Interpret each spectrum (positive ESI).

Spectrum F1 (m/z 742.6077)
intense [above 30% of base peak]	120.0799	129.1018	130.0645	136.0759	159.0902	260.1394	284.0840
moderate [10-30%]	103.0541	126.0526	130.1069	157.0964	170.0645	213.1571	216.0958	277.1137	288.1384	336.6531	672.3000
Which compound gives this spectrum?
Formula: undetermined. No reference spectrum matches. Observed at 365 s.

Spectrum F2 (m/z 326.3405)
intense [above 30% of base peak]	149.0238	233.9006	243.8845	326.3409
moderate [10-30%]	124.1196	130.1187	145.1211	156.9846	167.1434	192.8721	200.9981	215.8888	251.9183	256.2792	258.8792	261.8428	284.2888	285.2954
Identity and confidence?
Best ion formula, uncertain: C21H44NO+. This scan alone may not settle the call. Some main peaks are unassigned, so the spectrum may be mixed. Observed at 747 s.

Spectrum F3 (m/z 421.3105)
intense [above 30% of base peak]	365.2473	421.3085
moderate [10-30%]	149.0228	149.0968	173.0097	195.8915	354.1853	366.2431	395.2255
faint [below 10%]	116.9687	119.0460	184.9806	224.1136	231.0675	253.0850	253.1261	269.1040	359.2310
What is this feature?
Losses from the precursor: C4H8 to 365.2473. Formula: undetermined. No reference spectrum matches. Observed at 802 s.

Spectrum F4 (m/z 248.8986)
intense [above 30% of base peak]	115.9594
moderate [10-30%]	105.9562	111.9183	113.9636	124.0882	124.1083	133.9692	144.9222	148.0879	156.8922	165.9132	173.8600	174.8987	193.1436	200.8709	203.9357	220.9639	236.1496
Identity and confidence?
Losses from the precursor: C2H2O3 to 174.8987. Formula: undetermined. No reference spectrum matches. Observed at 1004 s.

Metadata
Acquired on: maXis
Method: aqueous extract, maXis
Run type: blank
Project: Human dataset
Tags: Human, Gastrointestinal tract
